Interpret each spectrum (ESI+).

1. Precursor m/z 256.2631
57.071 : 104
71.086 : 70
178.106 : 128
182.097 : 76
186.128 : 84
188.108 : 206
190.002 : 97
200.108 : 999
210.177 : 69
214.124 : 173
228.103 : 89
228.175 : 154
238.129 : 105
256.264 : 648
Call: Fragments with one fitting formula: 71.086 C5H11+, 57.071 C4H9+. Eluted at 12.9 min.

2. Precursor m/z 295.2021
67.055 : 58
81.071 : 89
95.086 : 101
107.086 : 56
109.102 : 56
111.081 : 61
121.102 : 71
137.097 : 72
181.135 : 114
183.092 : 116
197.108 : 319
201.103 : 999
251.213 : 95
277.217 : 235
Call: Fragments with one fitting formula: 137.097 C9H13O+, 121.102 C9H13+, 111.081 C7H11O+, 109.102 C8H13+, 107.086 C8H11+, 95.086 C7H11+, 81.071 C6H9+, 67.055 C5H7+. Eluted at 12.9 min.

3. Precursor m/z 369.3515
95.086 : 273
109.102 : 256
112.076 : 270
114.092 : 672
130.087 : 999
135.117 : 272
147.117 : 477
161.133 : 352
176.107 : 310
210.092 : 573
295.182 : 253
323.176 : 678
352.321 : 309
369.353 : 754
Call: Ion formula probably C27H45+. Eluted at 12.9 min.

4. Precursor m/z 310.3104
57.071 : 37 C4H9+
69.071 : 68 C5H9+
71.086 : 49 C5H11+
81.071 : 55 C6H9+
83.086 : 44 C6H11+
95.086 : 38 C7H11+
97.101 : 57 C7H13+
121.102 : 33 C9H13+
169.065 : 63
197.060 : 50
213.103 : 33
247.049 : 61
268.096 : 50
310.311 : 999 precursor
Call: Ion formula probably C20H40NO+. Eluted at 12.9 min.

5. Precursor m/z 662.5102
57.071 : 73 C4H9+
60.045 : 112 C2H6NO+
81.070 : 167 C6H9+
95.086 : 103 C7H11+
109.101 : 86 C8H13+
123.118 : 381 C9H15+
184.074 : 78 C5H15NO4P+
221.936 : 85
280.264 : 97
283.263 : 177
299.259 : 624 C18H35O3+
340.322 : 999 C21H42NO2+
364.261 : 72
522.522 : 88
Call: Tentatively the lipid PE O-31:1 (C36H72NO7P, [M+H]+). Eluted at 12.9 min.

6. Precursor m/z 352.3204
69.070 : 53 C5H9+
81.070 : 57 C6H9+
95.086 : 71 C7H11+
112.076 : 108 C6H10NO+
114.092 : 84 C6H12NO+
138.056 : 115
194.118 : 205
265.254 : 50 C18H33O+ (C4H9NO lost)
310.109 : 64
322.311 : 60 C21H40NO+ (CH2O lost)
324.086 : 122
334.311 : 179 C22H40NO+ (H2O lost)
335.315 : 55
352.322 : 999 precursor
Call: The ion is C22H42NO2+. This scan alone may not settle the call. Eluted at 12.9 min.

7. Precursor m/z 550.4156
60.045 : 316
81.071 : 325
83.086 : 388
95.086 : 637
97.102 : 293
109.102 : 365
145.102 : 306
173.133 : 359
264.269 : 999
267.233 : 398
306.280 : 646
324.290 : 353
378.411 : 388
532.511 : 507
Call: Fragments with one fitting formula: 173.133 C13H17+, 145.102 C11H13+, 109.102 C8H13+, 97.102 C7H13+, 95.086 C7H11+, 83.086 C6H11+, 81.071 C6H9+, 60.045 C2H6NO+. Eluted at 12.9 min.

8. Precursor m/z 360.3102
57.071 : 75 C4H9+
60.045 : 381 C2H6NO+
80.050 : 64 C5H6N+
81.071 : 129 C6H9+
95.086 : 100 C7H11+
102.056 : 111 C4H8NO2+
109.102 : 92 C8H13+
123.117 : 96 C9H15+
242.155 : 445
264.269 : 77 C18H34N+ (C2H8O4 lost)
282.279 : 156
298.312 : 999 C19H40NO+ (CH2O3 lost)
319.195 : 184
337.207 : 91
Call: Tentatively the lipid Cer 20:0;O3 (C20H41NO4, [M+H]+). Eluted at 12.9 min.

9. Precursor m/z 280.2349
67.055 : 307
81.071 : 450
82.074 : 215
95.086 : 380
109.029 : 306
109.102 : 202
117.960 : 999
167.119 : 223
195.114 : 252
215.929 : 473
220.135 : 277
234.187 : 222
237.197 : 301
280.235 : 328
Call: No confident match or formula. Eluted at 12.9 min.

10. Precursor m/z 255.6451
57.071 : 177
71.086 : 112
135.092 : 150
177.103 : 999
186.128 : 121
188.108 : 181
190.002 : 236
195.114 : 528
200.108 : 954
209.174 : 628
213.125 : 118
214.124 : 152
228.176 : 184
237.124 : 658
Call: No confident match or formula. Eluted at 12.9 min.

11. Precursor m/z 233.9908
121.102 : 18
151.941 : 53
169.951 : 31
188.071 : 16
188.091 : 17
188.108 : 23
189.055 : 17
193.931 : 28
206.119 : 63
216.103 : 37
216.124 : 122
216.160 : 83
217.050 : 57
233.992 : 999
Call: Unknown. Eluted at 12.9 min.

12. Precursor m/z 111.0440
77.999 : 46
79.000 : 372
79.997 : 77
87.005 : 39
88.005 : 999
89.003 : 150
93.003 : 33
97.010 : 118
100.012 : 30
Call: Ion formula probably C6H7O2+. Possibly formed in the source. Much of the strong signal is not assigned to this ion. Eluted at 12.9 min.

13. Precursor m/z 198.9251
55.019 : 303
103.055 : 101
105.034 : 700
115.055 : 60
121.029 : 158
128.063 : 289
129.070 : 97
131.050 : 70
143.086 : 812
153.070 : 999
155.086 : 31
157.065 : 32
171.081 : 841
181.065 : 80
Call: No annotation. Eluted at 12.9 min.

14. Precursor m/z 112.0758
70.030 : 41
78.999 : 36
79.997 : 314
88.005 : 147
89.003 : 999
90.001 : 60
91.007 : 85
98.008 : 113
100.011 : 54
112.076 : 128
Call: Ion formula probably C6H10NO+. Another ion of the same compound would help confirm this. Much of the strong signal is not assigned to this ion. Eluted at 12.9 min.

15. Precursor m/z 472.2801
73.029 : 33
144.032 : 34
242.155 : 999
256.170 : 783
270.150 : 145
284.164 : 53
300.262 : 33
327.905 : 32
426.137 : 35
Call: Ranked ion formulas (unconfirmed): C26H38N3O5+, score 0.37. Eluted at 13.0 min.

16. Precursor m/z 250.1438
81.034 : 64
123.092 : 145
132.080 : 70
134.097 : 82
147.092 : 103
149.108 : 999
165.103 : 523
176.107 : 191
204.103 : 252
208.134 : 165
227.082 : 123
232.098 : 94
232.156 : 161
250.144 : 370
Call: Ion formula probably C14H20NO3+. Another ion of the same compound would help confirm this. Much of the strong signal is not assigned to this ion. Eluted at 13.0 min.

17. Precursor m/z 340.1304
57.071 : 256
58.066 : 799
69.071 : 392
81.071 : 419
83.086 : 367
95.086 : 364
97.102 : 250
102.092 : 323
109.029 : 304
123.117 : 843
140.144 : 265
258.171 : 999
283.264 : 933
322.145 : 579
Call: Fragments with one fitting formula: 140.144 C9H18N+, 123.117 C9H15+, 109.029 C6H5O2+, 102.092 C5H12NO+, 97.102 C7H13+, 95.086 C7H11+, 83.086 C6H11+, 81.071 C6H9+, 69.071 C5H9+, 58.066 C3H8N+, 57.071 C4H9+. Eluted at 13.0 min.

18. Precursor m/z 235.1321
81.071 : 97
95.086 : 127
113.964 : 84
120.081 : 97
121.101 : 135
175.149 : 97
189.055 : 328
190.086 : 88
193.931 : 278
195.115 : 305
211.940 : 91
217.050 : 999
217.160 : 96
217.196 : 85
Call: Ion formula probably C14H19O3+. The call may need more than this one scan. Eluted at 13.0 min.

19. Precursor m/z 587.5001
57.070 : 66 C4H9+
67.055 : 65 C5H7+
75.880 : 54
81.070 : 81 C6H9+
90.029 : 49
95.086 : 130 C7H11+
303.805 : 57
305.247 : 253 C18H34NaO2+
484.528 : 60
582.697 : 70
587.504 : 999 precursor
Call: Ion formula probably C36H68NaO4+. Eluted at 13.0 min.

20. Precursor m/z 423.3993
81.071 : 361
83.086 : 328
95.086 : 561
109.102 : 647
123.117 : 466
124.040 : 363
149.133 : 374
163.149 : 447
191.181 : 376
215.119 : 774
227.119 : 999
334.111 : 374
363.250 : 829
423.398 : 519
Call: Fragments with one fitting formula: 163.149 C12H19+, 149.133 C11H17+, 124.040 C6H6NO2+, 123.117 C9H15+, 109.102 C8H13+, 95.086 C7H11+, 83.086 C6H11+, 81.071 C6H9+. Eluted at 13.0 min.

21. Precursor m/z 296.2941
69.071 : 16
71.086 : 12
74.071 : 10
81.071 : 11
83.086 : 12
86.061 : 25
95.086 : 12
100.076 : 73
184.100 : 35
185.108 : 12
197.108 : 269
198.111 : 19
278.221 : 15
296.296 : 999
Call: Ion formula probably C19H38NO+. The call may need more than this one scan. Eluted at 13.0 min.

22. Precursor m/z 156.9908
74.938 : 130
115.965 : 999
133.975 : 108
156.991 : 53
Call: Likely inorganic or metal-containing ion. Eluted at 13.1 min.

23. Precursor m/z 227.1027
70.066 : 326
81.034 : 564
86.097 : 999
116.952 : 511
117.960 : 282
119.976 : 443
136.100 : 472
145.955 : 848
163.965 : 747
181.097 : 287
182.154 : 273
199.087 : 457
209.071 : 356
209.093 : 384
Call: The ion is C10H15N2O4+. Eluted at 13.1 min.

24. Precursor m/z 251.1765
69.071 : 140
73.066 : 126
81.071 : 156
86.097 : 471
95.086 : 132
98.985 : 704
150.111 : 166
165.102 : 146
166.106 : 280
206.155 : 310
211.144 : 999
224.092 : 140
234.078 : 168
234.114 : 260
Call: Neutral losses: CH3NO to 206.155. Fragments with one fitting formula: 95.086 C7H11+, 86.097 C5H12N+, 81.071 C6H9+, 73.066 C4H9O+, 69.071 C5H9+. Commonly read as 86.097 (leucine or isoleucine immonium), though other structures fit. Eluted at 13.1 min.

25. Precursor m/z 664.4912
57.071 : 319 C4H9+
69.071 : 264 C5H9+
71.086 : 249 C5H11+
81.071 : 354 C6H9+
83.086 : 228 C6H11+
85.102 : 153 C6H13+
95.086 : 424 C7H11+
97.102 : 200 C7H13+
109.102 : 293 C8H13+
111.118 : 190 C8H15+
123.117 : 230 C9H15+
522.525 : 303 C34H68NO2+
523.471 : 999
523.535 : 573
Call: The ion is C35H71NO8P+. Class: Glycerophospholipids. Eluted at 13.1 min.

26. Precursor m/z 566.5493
60.045 : 146 C2H6NO+
81.071 : 118 C6H9+
83.086 : 73 C6H11+
95.086 : 126 C7H11+
97.102 : 81 C7H13+
104.108 : 209 C5H14NO+
109.102 : 77 C8H13+
266.285 : 78 C18H36N+
282.281 : 72 C18H36NO+
284.295 : 197 C18H38NO+
322.313 : 104 C21H40NO+
340.322 : 364 C21H42NO2+
548.542 : 398 C36H70NO2+ (H2O lost)
566.553 : 999 precursor
Call: Probably Cer 36:0;O3, C36H73NO4, as [M+H-H2O]+. Eluted at 13.1 min.

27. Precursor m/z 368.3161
69.070 : 93 C5H9+
81.071 : 163 C6H9+
83.086 : 96 C6H11+
95.086 : 140 C7H11+
109.102 : 165 C8H13+
112.076 : 190 C6H10NO+
114.092 : 358 C6H12NO+
126.092 : 107 C7H12NO+
130.087 : 614 C6H12NO2+
135.118 : 153 C10H15+
147.117 : 163 C11H15+
161.132 : 127 C12H17+
350.304 : 254
368.316 : 999 precursor
Call: Ion C22H42NO3+, likely [M+H]+ of C22H41NO3; structure open. Eluted at 13.1 min.

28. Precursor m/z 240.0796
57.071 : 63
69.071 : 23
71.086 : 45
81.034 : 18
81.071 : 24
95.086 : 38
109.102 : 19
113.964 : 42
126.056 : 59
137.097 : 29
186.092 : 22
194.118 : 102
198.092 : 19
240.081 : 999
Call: Fragments with one fitting formula: 137.097 C9H13O+, 126.056 C6H8NO2+, 109.102 C8H13+, 95.086 C7H11+, 81.071 C6H9+, 81.034 C5H5O+, 71.086 C5H11+, 69.071 C5H9+, 57.071 C4H9+. Eluted at 13.1 min.

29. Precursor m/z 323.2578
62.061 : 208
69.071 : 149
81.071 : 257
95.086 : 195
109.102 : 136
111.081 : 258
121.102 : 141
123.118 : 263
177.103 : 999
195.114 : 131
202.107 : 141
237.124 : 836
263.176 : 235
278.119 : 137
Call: The ion is C20H35O3+. Eluted at 13.1 min.

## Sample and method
Source given for the study: cereal vinegar sediment (food)
MS platform: Q Exactive HF-X
Preparation in this study: 100 mg sediment extracted with 80% methanol containing 2-chlorophenylalanine, bead grinding, ultrasonication, centrifugation, 0.22 um filtration. Vanquish UHPLC, HSS T3 column, Q Exactive HF-X, positive mode, DDA HCD.
Extract: 80% methanol
Method: positive mode, HSS T3, Q Exactive HF-X
Material: cereal vinegar sediment
Project: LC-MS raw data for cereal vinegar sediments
Tags: cereal vinegar sediment, LC-MS
